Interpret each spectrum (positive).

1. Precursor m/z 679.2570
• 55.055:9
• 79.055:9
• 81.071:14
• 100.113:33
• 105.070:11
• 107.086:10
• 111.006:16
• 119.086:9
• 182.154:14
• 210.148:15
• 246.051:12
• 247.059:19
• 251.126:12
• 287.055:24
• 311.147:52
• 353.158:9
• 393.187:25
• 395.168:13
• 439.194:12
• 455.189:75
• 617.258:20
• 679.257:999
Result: Small ions: 119.086 C9H11+, 107.086 C8H11+, 105.070 C8H9+, 100.113 C6H14N+, 81.071 C6H9+, 79.055 C6H7+. Collision energy 27.5.

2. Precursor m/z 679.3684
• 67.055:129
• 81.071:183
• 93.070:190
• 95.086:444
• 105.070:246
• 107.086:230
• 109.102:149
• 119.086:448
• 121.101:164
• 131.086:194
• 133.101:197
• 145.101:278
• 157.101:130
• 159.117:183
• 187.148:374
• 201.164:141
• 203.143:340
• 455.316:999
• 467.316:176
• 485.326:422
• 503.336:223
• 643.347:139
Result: Likely formula C36H54O12 ([M+H]+, ion C36H55O12+). Collision energy 27.5.
Fragment ions: 67.055 = C5H7+; 81.071 = C6H9+; 93.070 = C7H9+; 95.086 = C7H11+; 105.070 = C8H9+; 107.086 = C8H11+; 109.102 = C8H13+; 119.086 = C9H11+; 121.101 = C9H13+; 131.086 = C10H11+; 133.101 = C10H13+; 145.101 = C11H13+; 157.101 = C12H13+; 159.117 = C12H15+; 187.148 = C14H19+; 201.164 = C15H21+; 203.143 = C14H19O+; 455.316 = C29H43O4+; 467.316 = C30H43O4+; 485.326 = C30H45O5+; 503.336 = C30H47O6+

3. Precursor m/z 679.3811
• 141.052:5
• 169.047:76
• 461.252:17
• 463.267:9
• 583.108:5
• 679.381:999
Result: Candidate ion formulas, none certain: C38H56NaO9+ (89% of fragment height). Collision energy 27.5.

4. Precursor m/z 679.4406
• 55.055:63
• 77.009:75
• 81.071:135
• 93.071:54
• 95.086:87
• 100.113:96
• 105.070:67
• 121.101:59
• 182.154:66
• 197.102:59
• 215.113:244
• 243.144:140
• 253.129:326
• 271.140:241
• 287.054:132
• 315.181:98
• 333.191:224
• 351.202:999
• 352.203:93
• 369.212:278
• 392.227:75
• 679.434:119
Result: Small ions: 121.101 C9H13+, 105.070 C8H9+, 100.113 C6H14N+, 95.086 C7H11+, 93.071 C7H9+, 81.071 C6H9+. Collision energy 27.5.

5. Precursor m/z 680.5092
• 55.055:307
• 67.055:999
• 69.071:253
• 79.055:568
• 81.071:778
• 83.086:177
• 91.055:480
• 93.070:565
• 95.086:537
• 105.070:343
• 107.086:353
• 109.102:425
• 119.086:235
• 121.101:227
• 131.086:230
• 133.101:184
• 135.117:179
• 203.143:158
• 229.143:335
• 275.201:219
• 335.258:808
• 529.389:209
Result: Best ion formula, uncertain: C39H70NO8+. Collision energy 27.5.
Fragment ions: 55.055 = C4H7+; 67.055 = C5H7+; 69.071 = C5H9+; 79.055 = C6H7+; 81.071 = C6H9+; 83.086 = C6H11+; 91.055 = C7H7+; 93.070 = C7H9+; 95.086 = C7H11+; 105.070 = C8H9+; 107.086 = C8H11+; 109.102 = C8H13+; 119.086 = C9H11+; 121.101 = C9H13+; 131.086 = C10H11+; 133.101 = C10H13+; 135.117 = C10H15+; 203.143 = C14H19O+; 229.143 = C12H21O4+; 275.201 = C18H27O2+; 335.258 = C21H35O3+

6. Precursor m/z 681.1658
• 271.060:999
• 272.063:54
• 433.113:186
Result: [M+H]+ of C30H32O18; a weak lead is O=C(O)CC(=O)OCC1OC(Oc2ccc(-c3cc(=O)c4c(O)cc(OC5OC(CO)C(O)C(O)C5O)cc4o3)cc2)C(O)C(O)C1O or something close to it. Collision energy 27.5.
Fragment ions: 271.060 = C15H11O5+; 433.113 = C21H21O10+

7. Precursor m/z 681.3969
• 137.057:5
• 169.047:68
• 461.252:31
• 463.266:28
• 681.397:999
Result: Best ion formula, uncertain: C38H58NaO9+. Collision energy 27.5.
Fragment ions: 137.057 = C6H10NaO2+; 169.047 = C6H10NaO4+; 461.252 = C24H38NaO7+; 681.397 = precursor

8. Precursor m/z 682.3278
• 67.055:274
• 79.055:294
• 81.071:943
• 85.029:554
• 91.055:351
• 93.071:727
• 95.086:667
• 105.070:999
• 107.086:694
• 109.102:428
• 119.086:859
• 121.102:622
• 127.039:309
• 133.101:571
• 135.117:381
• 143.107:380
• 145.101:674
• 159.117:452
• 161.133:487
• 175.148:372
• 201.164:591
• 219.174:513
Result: Best ion formula, uncertain: C30H52NO16+. Collision energy 27.5.
Fragment ions: 67.055 = C5H7+; 79.055 = C6H7+; 81.071 = C6H9+; 85.029 = C4H5O2+; 91.055 = C7H7+; 93.071 = C7H9+; 95.086 = C7H11+; 105.070 = C8H9+; 107.086 = C8H11+; 109.102 = C8H13+; 119.086 = C9H11+; 121.102 = C9H13+; 127.039 = C6H7O3+; 133.101 = C10H13+; 135.117 = C10H15+; 143.107 = C8H15O2+; 145.101 = C11H13+; 159.117 = C12H15+; 161.133 = C12H17+; 175.148 = C13H19+; 201.164 = C15H21+; 219.174 = C15H23O+

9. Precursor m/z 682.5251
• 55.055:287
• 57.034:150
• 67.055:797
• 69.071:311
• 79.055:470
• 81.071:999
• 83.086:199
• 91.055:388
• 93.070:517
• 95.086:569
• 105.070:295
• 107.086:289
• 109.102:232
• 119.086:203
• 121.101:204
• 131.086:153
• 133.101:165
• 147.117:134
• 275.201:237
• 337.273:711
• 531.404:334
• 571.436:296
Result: Best ion formula, uncertain: C39H72NO8+. Collision energy 27.5.
Fragment ions: 55.055 = C4H7+; 57.034 = C3H5O+; 67.055 = C5H7+; 69.071 = C5H9+; 79.055 = C6H7+; 81.071 = C6H9+; 83.086 = C6H11+; 91.055 = C7H7+; 93.070 = C7H9+; 95.086 = C7H11+; 105.070 = C8H9+; 107.086 = C8H11+; 109.102 = C8H13+; 119.086 = C9H11+; 121.101 = C9H13+; 131.086 = C10H11+; 133.101 = C10H13+; 147.117 = C11H15+; 275.201 = C18H27O2+; 571.436 = C36H59O5+

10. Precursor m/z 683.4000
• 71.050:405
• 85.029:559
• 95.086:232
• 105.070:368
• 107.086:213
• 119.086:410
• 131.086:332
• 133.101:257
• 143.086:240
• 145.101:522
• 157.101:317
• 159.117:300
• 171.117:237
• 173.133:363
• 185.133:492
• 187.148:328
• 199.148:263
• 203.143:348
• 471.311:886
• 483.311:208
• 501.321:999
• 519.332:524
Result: [M+H]+ of C36H58O12; a weak lead is 3-O-beta-D-Glucopyranosylplatycodigenin, CC1(C)CCC2(C(=O)O)C(O)CC3(C)C(=CCC4C5(C)CC(O)C(OC6OC(CO)C(O)C(O)C6O)C(CO)(CO)C5CCC43C)C2C1 or something close to it. Collision energy 27.5.
Fragment ions: 71.050 = C4H7O+; 85.029 = C4H5O2+; 95.086 = C7H11+; 105.070 = C8H9+; 107.086 = C8H11+; 119.086 = C9H11+; 131.086 = C10H11+; 133.101 = C10H13+; 143.086 = C11H11+; 145.101 = C11H13+; 157.101 = C12H13+; 159.117 = C12H15+; 171.117 = C13H15+; 173.133 = C13H17+; 185.133 = C14H17+; 187.148 = C14H19+; 199.148 = C15H19+; 203.143 = C14H19O+; 471.311 = C29H43O5+; 501.321 = C30H45O6+; 519.332 = C30H47O7+

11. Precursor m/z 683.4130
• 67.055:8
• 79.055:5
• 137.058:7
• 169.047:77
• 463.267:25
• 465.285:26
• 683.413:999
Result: Best ion formula, uncertain: C38H60NaO9+. Collision energy 27.5.
Fragment ions: 67.055 = C5H7+; 79.055 = C6H7+; 137.058 = C6H10NaO2+; 169.047 = C6H10NaO4+; 463.267 = C24H40NaO7+; 683.413 = precursor

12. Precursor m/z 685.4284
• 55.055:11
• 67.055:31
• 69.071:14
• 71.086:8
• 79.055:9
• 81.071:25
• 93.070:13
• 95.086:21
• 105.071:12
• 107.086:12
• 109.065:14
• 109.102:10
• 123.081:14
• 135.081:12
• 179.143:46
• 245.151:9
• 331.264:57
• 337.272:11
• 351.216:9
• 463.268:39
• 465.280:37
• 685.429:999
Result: Candidate ion formulas, none certain: C35H61N2O11+ (73% of fragment height). Small ions: 135.081 C9H11O+, 123.081 C8H11O+, 109.102 C8H13+, 109.065 C7H9O+, 107.086 C8H11+, 105.071 C8H9+, 93.070 C7H9+, 81.071 C6H9+, 79.055 C6H7+, 71.086 C5H11+. Collision energy 27.5.

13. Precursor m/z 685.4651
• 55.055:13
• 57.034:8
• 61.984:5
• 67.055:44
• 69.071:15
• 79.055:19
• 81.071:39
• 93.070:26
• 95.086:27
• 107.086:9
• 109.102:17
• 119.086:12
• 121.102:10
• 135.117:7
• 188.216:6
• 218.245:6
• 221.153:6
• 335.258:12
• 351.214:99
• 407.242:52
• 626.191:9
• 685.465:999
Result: Best ion formula, uncertain: C39H66NaO8+. Collision energy 27.5.
Fragment ions: 55.055 = C4H7+; 57.034 = C3H5O+; 67.055 = C5H7+; 69.071 = C5H9+; 79.055 = C6H7+; 81.071 = C6H9+; 93.070 = C7H9+; 95.086 = C7H11+; 107.086 = C8H11+; 109.102 = C8H13+; 119.086 = C9H11+; 121.102 = C9H13+; 135.117 = C10H15+; 335.258 = C21H35O3+; 351.214 = C18H32NaO5+; 407.242 = C21H36NaO6+; 685.465 = precursor

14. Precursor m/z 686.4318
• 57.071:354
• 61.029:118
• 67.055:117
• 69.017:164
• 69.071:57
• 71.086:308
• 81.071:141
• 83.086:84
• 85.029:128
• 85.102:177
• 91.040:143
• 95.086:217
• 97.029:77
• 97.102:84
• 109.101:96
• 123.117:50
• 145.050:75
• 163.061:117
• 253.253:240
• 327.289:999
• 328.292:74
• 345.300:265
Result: Best ion formula, uncertain: C32H64NO14+. Collision energy 27.5.
Fragment ions: 57.071 = C4H9+; 61.029 = C2H5O2+; 67.055 = C5H7+; 69.071 = C5H9+; 71.086 = C5H11+; 81.071 = C6H9+; 83.086 = C6H11+; 85.029 = C4H5O2+; 85.102 = C6H13+; 91.040 = C3H7O3+; 95.086 = C7H11+; 97.029 = C5H5O2+; 97.102 = C7H13+; 109.101 = C8H13+; 123.117 = C9H15+; 145.050 = C6H9O4+; 163.061 = C6H11O5+; 253.253 = C17H33O+; 327.289 = C20H39O3+; 345.300 = C20H41O4+

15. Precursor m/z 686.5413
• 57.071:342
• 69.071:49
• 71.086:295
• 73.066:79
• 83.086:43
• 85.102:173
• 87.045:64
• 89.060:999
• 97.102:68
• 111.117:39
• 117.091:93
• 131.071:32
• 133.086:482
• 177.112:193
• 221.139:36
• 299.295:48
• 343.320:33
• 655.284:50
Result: [M+NH4]+ of C35H72O11; a weak lead is CCCCCCCCCCCCCCCOCCOCCOCCOCCOCCOCCOCCOCCOCCOCCO or something close to it. Class: Organooxygen compounds. Collision energy 27.5.
Fragment ions: 57.071 = C4H9+; 69.071 = C5H9+; 71.086 = C5H11+; 73.066 = C4H9O+; 83.086 = C6H11+; 85.102 = C6H13+; 87.045 = C4H7O2+; 89.060 = C4H9O2+; 97.102 = C7H13+; 117.091 = C6H13O2+; 133.086 = C6H13O3+; 177.112 = C8H17O4+; 299.295 = C19H39O2+
Possible structures for C35H72O11 [M+NH4]+ (probability): CCCCCCCCCCCCCCCOCCOCCOCCOCCOCCOCCOCCOCCOCCOCCO, p=0.40; not listed, p=0.60

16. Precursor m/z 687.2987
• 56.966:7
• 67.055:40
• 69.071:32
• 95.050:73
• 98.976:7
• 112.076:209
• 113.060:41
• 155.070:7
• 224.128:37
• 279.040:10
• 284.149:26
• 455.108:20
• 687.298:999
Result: Small ions: 113.060 C6H9O2+, 112.076 C6H10NO+, 95.050 C6H7O+. Collision energy 27.5.

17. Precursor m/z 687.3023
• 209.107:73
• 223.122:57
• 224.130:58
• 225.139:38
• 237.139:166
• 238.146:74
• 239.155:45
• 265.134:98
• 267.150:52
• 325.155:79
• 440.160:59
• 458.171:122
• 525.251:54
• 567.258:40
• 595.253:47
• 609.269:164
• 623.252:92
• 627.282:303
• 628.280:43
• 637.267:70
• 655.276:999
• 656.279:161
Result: Likely formula C37H42N4O9 ([M+H]+, ion C37H43N4O9+). Class: Tetrapyrroles and derivatives. Collision energy 27.5.
Fragment ions: 209.107 = C14H13N2+; 237.139 = C16H17N2+; 239.155 = C16H19N2+; 265.134 = C17H17N2O+; 267.150 = C17H19N2O+; 325.155 = C19H21N2O3+; 458.171 = C26H24N3O5+; 525.251 = C31H33N4O4+; 609.269 = C32H39N3O9+•; 623.252 = C35H35N4O7+; 627.282 = C35H39N4O7+; 637.267 = C36H37N4O7+; 655.276 = C36H39N4O8+

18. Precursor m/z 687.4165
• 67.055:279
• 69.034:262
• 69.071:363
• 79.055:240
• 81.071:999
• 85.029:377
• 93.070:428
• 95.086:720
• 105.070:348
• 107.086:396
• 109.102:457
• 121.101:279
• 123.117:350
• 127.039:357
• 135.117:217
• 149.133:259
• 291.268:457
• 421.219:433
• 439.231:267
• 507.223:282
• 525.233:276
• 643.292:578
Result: Small ions: 149.133 C11H17+, 135.117 C10H15+, 127.039 C6H7O3+, 123.117 C9H15+, 121.101 C9H13+, 109.102 C8H13+, 107.086 C8H11+, 105.070 C8H9+, 95.086 C7H11+, 93.070 C7H9+, 85.029 C4H5O2+. Collision energy 27.5.

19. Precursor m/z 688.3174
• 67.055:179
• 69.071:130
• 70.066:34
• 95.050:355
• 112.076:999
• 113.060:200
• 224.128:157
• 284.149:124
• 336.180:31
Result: Candidate ion formulas, none certain: C32H50NO15+ (70% of fragment height). Under C32H50NO15+: assigned ions: 284.149 C14H22NO5+, 224.128 C12H18NO3+, 113.060 C6H9O2+, 95.050 C6H7O+, 69.071 C5H9+, 67.055 C5H7+. Collision energy 27.5.

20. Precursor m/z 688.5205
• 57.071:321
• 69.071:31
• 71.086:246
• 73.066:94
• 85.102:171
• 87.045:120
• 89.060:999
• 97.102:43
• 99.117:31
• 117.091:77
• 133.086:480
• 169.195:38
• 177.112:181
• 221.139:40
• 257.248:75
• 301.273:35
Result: [M+NH4]+ of C34H70O12; a weak lead is CCCCCCCCCCCCOCCOCCOCCOCCOCCOCCOCCOCCOCCOCCOCCO or something close to it. Class: Organooxygen compounds. Collision energy 27.5.
Fragment ions: 57.071 = C4H9+; 71.086 = C5H11+; 73.066 = C4H9O+; 85.102 = C6H13+; 87.045 = C4H7O2+; 89.060 = C4H9O2+; 97.102 = C7H13+; 117.091 = C6H13O2+; 133.086 = C6H13O3+; 177.112 = C8H17O4+; 221.139 = C10H21O5+; 257.248 = C16H33O2+
Possible structures for C34H70O12 [M+NH4]+ (probability): CCCCCCCCCCCCOCCOCCOCCOCCOCCOCCOCCOCCOCCOCCOCCO, p=0.57; not listed, p=0.43

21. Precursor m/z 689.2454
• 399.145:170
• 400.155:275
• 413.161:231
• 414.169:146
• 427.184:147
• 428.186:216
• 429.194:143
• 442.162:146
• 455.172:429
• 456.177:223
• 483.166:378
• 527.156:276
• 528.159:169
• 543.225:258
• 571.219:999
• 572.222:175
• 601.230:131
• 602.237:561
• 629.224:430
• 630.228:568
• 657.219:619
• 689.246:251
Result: Neutral losses: CH4O to 657.219, C2H4O2 to 629.224. Collision energy 27.5.

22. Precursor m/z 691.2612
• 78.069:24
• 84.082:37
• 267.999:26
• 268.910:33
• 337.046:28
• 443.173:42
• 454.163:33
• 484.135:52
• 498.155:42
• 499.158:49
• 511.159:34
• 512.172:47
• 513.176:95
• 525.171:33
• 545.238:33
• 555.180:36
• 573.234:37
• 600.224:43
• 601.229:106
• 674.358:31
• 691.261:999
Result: Candidate ion formulas, none certain: C35H39N4O11+ (77% of fragment height). Collision energy 27.5.

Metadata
Organism listed for the study: Platycodon grandiflorus
Acquired on: Q Exactive
Project: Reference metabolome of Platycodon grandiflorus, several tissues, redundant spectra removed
